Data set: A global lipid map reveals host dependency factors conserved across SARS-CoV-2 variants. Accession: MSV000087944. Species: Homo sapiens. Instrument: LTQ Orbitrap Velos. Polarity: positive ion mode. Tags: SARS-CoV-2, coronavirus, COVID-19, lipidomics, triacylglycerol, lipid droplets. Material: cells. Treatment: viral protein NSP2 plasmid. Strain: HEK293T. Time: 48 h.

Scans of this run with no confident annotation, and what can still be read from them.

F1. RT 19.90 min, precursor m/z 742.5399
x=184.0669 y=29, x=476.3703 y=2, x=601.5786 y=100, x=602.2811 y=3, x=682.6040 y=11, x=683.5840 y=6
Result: Tentative composition C41H77NO8P+. This scan alone may not settle the call.

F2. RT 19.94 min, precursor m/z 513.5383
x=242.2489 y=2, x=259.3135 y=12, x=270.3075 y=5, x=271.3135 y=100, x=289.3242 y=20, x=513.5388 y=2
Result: Likely inorganic or metal-containing ion. This scan alone may not settle the call.

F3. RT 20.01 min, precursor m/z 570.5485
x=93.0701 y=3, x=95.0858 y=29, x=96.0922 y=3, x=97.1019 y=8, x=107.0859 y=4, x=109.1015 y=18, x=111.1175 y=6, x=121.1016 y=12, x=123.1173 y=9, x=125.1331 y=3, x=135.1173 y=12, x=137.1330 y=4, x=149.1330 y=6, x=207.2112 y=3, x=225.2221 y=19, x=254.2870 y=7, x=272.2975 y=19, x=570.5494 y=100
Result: By mass alone: 149.1330 C11H17+, 137.1330 C10H17+, 135.1173 C10H15+, 125.1331 C9H17+, 123.1173 C9H15+, 121.1016 C9H13+, 111.1175 C8H15+, 109.1015 C8H13+, 107.0859 C8H11+, 97.1019 C7H13+, 95.0858 C7H11+, 93.0701 C7H9+.

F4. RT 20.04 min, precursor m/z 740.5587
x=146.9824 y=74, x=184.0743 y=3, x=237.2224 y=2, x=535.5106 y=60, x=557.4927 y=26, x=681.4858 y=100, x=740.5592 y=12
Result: A weak lead: PC O-32:1, C40H80NO7P, [M+Na]+.
Fragment ions: 146.9824: C2H5NaO4P+; 535.5106: C35H67O3+; 557.4927: C35H66NaO3+; 681.4858: C37H71NaO7P+; 740.5592: C40H80NNaO7P+ (precursor)

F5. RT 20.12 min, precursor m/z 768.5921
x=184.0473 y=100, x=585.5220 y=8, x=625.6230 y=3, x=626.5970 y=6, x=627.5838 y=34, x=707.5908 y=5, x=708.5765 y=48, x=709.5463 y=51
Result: Tentative composition C44H83NO7P+. This scan alone may not settle the call.

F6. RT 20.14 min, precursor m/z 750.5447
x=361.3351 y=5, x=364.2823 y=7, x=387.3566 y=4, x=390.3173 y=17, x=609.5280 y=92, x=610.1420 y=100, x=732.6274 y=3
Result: Composition C43H77NO7P+; not identified further. Likely class: Glycerophospholipids.
Fragment ions: 390.3173: C28H40N+

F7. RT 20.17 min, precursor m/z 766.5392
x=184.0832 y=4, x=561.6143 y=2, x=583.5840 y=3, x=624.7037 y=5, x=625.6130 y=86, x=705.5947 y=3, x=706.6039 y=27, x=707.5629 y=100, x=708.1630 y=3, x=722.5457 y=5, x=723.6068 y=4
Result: Tentative composition C43H77NO8P+. This scan alone may not settle the call. Some main peaks are unassigned, so the spectrum may be mixed.

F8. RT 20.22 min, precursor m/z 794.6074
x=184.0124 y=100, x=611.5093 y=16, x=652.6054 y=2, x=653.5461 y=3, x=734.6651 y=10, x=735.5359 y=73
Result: Tentative composition C46H85NO7P+.

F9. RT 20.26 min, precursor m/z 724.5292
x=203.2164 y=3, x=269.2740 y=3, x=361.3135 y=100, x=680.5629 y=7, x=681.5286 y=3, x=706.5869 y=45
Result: Composition C41H75NO7P+; not identified further. This scan alone may not settle the call.

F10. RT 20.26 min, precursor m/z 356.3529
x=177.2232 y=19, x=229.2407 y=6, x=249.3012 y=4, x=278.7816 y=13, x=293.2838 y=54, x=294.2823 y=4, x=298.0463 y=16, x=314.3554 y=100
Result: Tentative composition C22H46NO2+.

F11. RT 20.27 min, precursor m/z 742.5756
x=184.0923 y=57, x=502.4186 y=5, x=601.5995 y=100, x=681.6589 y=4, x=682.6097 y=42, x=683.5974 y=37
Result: Tentative composition C42H81NO7P+. This scan alone may not settle the call. Some main peaks are unassigned, so the spectrum may be mixed.

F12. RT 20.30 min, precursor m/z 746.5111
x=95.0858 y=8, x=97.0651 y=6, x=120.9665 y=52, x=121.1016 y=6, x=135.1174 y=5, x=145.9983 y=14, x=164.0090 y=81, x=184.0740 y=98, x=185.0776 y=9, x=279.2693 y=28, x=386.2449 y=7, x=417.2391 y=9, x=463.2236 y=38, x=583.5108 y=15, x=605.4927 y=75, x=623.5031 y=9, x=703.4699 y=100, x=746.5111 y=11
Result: Tentative composition C41H74NNaO7P+. This scan alone may not settle the call.
Fragment ions: 95.0858: C7H11+; 97.0651: C6H9O+; 121.1016: C9H13+; 135.1174: C10H15+; 145.9983: C2H6NNaO3P+; 164.0090: C2H8NNaO4P+; 279.2693: C19H35O+; 386.2449: C18H38NNaO4P+; 417.2391: C19H39NaO6P+; 463.2236: C23H37NaO6P+; 583.5108: C39H67O3+; 703.4699: C39H69NaO7P+; 746.5111: C41H74NNaO7P+ (precursor)

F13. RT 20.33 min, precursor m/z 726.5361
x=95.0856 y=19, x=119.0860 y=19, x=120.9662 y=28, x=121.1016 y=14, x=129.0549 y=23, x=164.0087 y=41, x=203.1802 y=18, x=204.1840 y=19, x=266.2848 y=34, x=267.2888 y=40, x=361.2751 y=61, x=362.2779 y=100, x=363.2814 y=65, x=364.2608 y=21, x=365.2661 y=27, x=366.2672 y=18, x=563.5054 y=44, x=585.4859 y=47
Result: Tentative composition C41H75NO7P+. What was isolated is the M+2 isotope of that ion.

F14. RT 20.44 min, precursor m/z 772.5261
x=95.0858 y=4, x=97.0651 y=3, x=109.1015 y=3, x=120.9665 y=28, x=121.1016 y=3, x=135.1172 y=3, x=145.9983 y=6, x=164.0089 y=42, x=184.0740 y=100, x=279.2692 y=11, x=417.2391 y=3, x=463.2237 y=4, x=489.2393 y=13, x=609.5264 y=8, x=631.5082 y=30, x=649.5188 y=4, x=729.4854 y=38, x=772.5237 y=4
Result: Tentative composition C43H76NNaO7P+.
Fragment ions: 95.0858: C7H11+; 145.9983: C2H6NNaO3P+; 164.0089: C2H8NNaO4P+; 279.2692: C19H35O+; 463.2237: C23H37NaO6P+; 489.2393: C25H39NaO6P+; 609.5264: C41H69O3+; 729.4854: C41H71NaO7P+; 772.5237: C43H76NNaO7P+ (precursor)

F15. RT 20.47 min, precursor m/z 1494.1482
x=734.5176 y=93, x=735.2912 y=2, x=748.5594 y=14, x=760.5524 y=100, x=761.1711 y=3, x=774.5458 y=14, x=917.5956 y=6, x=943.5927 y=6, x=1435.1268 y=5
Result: Tentative composition C80H164N2NaO16P2+. Another ion of the same compound would help confirm this. Some main peaks are unassigned, so the spectrum may be mixed.
